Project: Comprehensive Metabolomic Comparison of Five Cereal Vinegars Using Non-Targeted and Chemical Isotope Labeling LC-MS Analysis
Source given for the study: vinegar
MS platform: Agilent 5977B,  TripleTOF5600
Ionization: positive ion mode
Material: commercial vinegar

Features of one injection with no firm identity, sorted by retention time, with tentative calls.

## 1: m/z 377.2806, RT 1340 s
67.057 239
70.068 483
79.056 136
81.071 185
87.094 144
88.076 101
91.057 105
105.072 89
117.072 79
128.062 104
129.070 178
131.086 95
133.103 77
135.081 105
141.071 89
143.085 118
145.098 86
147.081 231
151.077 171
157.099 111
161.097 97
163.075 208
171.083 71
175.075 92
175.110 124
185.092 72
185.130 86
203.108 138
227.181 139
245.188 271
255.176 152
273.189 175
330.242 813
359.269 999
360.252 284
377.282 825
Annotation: Best ion formula, uncertain: C22H37N2O3+. The call may need more than this one scan. (p = 0.55).
Peaks:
377.282 C22H37N2O3+ (precursor)
360.252 C22H34NO3+ loss of NH3
359.269 C22H35N2O2+ loss of H2O
330.242 C21H32NO2+ loss of CH5NO
245.188 C12H25N2O3+ loss of C10H12
227.181 C17H23+ loss of C5H14N2O3
185.130 C9H17N2O2+ loss of C13H20O
185.092 C8H13N2O3+ loss of C14H24
175.075 C11H11O2+
163.075 C10H11O2+
161.097 C11H13O+
151.077 C9H11O2+
147.081 C10H11O+
145.098 C6H13N2O2+
143.085 C11H11+
141.071 C11H9+
135.081 C9H11O+
131.086 C10H11+
129.070 C10H9+
128.062 C10H8+•
88.076 C4H10NO+

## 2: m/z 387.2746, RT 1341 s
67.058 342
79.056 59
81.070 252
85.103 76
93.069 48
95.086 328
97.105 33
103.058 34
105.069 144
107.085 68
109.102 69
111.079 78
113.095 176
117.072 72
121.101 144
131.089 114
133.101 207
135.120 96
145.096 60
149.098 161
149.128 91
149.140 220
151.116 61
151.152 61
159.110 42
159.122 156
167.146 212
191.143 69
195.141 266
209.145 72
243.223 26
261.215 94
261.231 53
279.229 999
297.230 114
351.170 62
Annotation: Low-mass fragments fit 149.140 C5H17N4O+, 149.128 C6H17N2O2+, 145.096 C6H13N2O2+, 133.101 C10H13+, 121.101 C9H13+, 109.102 C8H13+, 107.085 C8H11+, 95.086 C7H11+, 81.070 C6H9+.

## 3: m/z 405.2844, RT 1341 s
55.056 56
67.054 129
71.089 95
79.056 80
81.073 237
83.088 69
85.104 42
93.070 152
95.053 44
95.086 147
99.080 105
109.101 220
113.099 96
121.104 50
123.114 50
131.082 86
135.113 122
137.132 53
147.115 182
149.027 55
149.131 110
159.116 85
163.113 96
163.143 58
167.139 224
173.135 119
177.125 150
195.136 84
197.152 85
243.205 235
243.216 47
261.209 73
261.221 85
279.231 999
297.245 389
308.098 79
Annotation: Low-mass fragments fit 163.143 C7H19N2O2+, 137.132 C10H17+, 109.101 C8H13+, 95.086 C7H11+, 93.070 C7H9+.

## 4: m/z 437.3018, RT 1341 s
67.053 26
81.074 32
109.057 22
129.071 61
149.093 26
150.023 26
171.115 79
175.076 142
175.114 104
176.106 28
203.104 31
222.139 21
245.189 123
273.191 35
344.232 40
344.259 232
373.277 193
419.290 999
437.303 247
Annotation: Mass differences fit H2O to 419.290. Candidate ion formulas, none certain: C24H41N2O5+ (score 0.64, explains 74%). The first would be C24H40N2O5 as [M+H]+. If C24H41N2O5+: main product ions: 419.290 C24H39N2O4+, 344.259 C22H34NO2+, 245.189 C17H25O+, 175.076 C11H11O2+, 129.071 C10H9+.

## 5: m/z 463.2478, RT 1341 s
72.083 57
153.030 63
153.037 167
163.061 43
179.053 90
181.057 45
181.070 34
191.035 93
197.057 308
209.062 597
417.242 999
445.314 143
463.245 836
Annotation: Mass differences fit CH2O2 to 417.242. Candidate ion formulas, none certain: C21H39N2O7S+ (score 0.18, explains 87%).

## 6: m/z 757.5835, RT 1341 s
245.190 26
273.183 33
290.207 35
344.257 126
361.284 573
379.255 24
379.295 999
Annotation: Best ion formula, uncertain: C44H77N4O6+. (p = 0.58).
Peaks:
361.284 C22H37N2O2+
344.257 C22H34NO2+

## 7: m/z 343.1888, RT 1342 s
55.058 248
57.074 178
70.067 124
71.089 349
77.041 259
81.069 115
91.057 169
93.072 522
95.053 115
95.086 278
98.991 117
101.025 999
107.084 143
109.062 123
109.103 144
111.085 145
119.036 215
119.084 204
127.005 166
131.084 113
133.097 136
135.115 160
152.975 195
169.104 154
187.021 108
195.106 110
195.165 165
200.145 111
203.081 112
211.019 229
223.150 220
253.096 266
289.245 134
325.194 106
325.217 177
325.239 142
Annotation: Low-mass fragments fit 95.086 C7H11+.

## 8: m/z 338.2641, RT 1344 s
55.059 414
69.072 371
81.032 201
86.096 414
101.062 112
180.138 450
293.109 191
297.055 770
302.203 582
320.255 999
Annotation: Mass differences fit H2O to 320.255. Low-mass fragments fit 86.096 C5H12N+. Possible markers: 86.096 (leucine or isoleucine immonium).

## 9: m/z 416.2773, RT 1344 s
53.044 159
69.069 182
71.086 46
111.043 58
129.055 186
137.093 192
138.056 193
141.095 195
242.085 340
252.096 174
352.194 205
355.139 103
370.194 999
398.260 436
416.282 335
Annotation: Low-mass fragments fit 138.056 C7H8NO2+, 69.069 C5H9+.

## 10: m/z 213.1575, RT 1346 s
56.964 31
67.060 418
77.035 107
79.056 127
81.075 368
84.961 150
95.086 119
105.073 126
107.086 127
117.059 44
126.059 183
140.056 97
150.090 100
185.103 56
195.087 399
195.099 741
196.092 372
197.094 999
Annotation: Unknown.

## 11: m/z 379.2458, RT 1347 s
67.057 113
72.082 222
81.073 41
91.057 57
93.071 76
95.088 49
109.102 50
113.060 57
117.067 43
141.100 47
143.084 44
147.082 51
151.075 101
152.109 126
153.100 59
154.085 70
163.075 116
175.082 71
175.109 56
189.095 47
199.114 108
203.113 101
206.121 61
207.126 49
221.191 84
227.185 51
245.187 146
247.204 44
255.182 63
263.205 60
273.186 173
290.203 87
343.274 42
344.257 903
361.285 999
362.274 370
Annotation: Best ion formula, uncertain: C20H36NaO5+. The call may need more than this one scan.

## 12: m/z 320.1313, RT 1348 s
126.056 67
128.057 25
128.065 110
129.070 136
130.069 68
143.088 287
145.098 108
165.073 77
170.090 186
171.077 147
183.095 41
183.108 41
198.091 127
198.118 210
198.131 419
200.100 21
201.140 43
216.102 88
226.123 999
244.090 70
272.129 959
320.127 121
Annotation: Mass differences fit CH4S to 272.129. Candidate ion formulas, none certain: C17H22NO3S+ (score 0.56, explains 73%). The first would be C17H21NO3S as [M+H]+. If C17H22NO3S+: main product ions: 272.129 C16H18NO3+, 226.123 C15H16NO+, 216.102 C13H14NO2+, 198.091 C13H12NO+, 165.073 C10H13S+, 143.088 C8H15S+, 130.069 C6H12NS+, 129.070 C10H9+, 126.056 C6H8NO2+.

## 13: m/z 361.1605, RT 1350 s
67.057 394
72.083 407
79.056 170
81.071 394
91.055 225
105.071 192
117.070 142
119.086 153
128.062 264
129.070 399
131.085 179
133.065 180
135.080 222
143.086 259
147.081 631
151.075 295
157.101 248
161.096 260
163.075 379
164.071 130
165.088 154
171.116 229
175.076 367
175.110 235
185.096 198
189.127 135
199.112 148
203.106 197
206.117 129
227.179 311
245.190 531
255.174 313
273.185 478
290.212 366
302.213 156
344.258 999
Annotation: Low-mass fragments fit 157.101 C12H13+, 143.086 C11H11+, 131.085 C10H11+, 129.070 C10H9+, 119.086 C9H11+, 117.070 C9H9+, 105.071 C8H9+, 91.055 C7H7+. Possible markers: 91.055 (benzyl or tropylium).

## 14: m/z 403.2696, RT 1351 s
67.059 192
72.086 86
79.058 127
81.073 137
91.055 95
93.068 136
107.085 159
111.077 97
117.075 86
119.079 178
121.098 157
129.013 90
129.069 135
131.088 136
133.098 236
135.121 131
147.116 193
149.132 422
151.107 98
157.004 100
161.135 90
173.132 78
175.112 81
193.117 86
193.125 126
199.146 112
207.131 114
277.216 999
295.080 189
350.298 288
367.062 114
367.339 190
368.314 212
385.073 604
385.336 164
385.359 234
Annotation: Low-mass fragments fit 151.107 C5H15N2O3+, 149.132 C11H17+, 107.085 C8H11+, 91.055 C7H7+.

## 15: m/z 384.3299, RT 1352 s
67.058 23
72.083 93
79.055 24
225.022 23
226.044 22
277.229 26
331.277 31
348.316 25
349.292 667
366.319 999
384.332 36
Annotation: Mass differences fit H2O to 366.319, H2O + NH3 to 349.292. Candidate ion formulas, none certain: C23H46NOS+ (score 0.25, explains 50%).

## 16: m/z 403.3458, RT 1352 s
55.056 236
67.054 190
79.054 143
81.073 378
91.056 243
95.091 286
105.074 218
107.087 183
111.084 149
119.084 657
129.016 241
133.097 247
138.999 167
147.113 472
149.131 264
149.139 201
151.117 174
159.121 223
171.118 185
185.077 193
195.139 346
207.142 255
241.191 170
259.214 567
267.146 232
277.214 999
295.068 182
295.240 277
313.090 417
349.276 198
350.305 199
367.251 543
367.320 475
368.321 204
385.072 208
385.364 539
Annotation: Low-mass fragments fit 149.139 C5H17N4O+, 133.097 C5H13N2O2+, 107.087 C8H11+, 79.054 C6H7+, 67.054 C5H7+.
